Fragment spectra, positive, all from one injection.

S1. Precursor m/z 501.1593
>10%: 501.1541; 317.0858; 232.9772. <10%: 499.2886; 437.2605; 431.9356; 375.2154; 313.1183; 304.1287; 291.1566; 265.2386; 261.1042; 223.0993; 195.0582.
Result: Ion formula probably C20H30NaO13+. A better scan would help confirm this. Retention time: 2.1 min.

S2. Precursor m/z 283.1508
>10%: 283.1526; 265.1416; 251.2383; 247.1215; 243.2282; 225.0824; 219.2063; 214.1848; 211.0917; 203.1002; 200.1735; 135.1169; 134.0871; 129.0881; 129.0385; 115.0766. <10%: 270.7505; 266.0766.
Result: Ion formula probably C15H23O5+. A better scan would help confirm this. Retention time: 2.1 min.

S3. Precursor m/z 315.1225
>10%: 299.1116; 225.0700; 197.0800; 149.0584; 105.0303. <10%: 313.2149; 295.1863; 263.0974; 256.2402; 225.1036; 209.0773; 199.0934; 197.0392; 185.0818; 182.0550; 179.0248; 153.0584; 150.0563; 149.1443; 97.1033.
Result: [M+H]+ of C18H18O5; best candidate, uncertain: Diethylene glycol dibenzoate, O=C(OCCOCCOC(=O)c1ccccc1)c1ccccc1. Retention time: 2.1 min.
Peak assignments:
- 149.0584 C9H9O2+
- 185.0818 C9H13O4+
- 197.0800 C10H13O4+
Ranked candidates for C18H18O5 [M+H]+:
- Diethylene glycol dibenzoate, O=C(OCCOCCOC(=O)c1ccccc1)c1ccccc1, p=56%
- not listed, p=44%

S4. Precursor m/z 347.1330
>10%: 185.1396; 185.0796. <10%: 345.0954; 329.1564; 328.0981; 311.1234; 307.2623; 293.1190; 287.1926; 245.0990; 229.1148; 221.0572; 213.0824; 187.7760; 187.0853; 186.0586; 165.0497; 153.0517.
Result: Ion C15H23O9+, likely [M+H]+ of C15H22O9; structure open. Retention time: 2.1 min.
Peak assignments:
- 185.0796 C9H13O4+

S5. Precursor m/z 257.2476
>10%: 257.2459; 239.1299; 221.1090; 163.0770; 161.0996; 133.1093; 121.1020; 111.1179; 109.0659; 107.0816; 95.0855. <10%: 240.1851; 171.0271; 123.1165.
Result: Ion formula probably C16H33O2+. A better scan would help confirm this. Retention time: 2.1 min.

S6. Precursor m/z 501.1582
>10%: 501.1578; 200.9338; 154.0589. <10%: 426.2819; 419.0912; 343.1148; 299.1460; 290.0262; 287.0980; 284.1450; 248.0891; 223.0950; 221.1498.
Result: Ion formula probably C20H30NaO13+. A better scan would help confirm this. Retention time: 2.1 min.
Peak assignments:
- 221.1498 C12H22NaO2+
- 287.0980 C9H19O10+
- 501.1578 C20H30NaO13+ precursor

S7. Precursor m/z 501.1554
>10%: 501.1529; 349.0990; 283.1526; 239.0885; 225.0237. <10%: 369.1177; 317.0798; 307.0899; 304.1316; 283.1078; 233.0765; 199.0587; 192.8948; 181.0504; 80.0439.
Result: Ion formula probably C20H30NaO13+. A better scan would help confirm this. Retention time: 2.1 min.
Peak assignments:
- 181.0504 C9H9O4+
- 225.0237 C6H9O9+
- 233.0765 C11H14NaO4+
- 239.0885 C10H16NaO5+
- 349.0990 C10H21O13+
- 501.1529 C20H30NaO13+ precursor

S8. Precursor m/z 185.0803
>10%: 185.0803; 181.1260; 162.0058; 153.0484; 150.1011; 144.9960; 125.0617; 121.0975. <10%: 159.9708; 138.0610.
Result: Composition C9H13O4+; not identified further. A better scan would help confirm this. Retention time: 2.2 min.

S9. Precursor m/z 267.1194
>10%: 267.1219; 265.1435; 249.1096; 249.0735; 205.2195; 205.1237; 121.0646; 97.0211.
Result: Ion formula probably C12H20NaO5+. A better scan would help confirm this. Retention time: 2.2 min.
Peak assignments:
- 121.0646 C8H9O+
- 249.1096 C12H18NaO4+ loss of H2O
- 267.1219 C12H20NaO5+ precursor

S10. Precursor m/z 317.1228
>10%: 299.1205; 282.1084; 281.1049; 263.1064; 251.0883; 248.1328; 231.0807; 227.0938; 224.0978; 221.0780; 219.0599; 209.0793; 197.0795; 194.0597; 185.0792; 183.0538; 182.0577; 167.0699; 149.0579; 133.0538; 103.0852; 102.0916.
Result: Ion formula probably C14H21O8+. Some main peaks are unassigned, so the spectrum may be mixed. Retention time: 2.2 min.

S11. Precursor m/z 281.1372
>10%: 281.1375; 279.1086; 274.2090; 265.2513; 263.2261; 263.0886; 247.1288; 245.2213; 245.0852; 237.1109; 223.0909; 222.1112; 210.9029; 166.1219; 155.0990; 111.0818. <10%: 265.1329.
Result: Ion formula probably C15H21O5+. A better scan would help confirm this. Some main peaks are unassigned, so the spectrum may be mixed. Retention time: 2.4 min.

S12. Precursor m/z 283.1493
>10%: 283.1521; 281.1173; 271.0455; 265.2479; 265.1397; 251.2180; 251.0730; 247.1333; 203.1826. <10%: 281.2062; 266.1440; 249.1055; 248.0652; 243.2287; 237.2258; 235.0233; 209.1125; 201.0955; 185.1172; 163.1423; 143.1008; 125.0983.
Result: Mass differences fit H2O to 265.1397, HPO3 to 203.1826. No formula scored well. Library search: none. Retention time: 2.4 min.

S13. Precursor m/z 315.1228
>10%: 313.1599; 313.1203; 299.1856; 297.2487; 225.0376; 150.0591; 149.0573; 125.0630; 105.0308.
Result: Ion formula probably C18H19O5+. A better scan would help confirm this. Some main peaks are unassigned, so the spectrum may be mixed. Retention time: 2.4 min.

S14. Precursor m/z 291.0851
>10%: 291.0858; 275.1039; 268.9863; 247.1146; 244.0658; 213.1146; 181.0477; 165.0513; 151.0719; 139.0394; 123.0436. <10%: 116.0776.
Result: [M+H]+ of C15H14O6; a weak lead is epicatechin, Oc1cc(O)c2c(c1)OC(c1ccc(O)c(O)c1)C(O)C2 or something close to it. Retention time: 2.4 min.

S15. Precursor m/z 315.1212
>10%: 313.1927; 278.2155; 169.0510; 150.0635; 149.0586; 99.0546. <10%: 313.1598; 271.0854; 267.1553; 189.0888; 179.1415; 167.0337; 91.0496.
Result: Ion formula probably C18H19O5+. Retention time: 2.4 min.
Peak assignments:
- 149.0586 C9H9O2+
- 167.0337 C8H7O4+

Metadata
Instrument: maXis
Study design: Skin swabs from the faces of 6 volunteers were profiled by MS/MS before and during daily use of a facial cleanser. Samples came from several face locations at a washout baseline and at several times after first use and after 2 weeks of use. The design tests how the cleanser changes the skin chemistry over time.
Run details: run type: blank
Title: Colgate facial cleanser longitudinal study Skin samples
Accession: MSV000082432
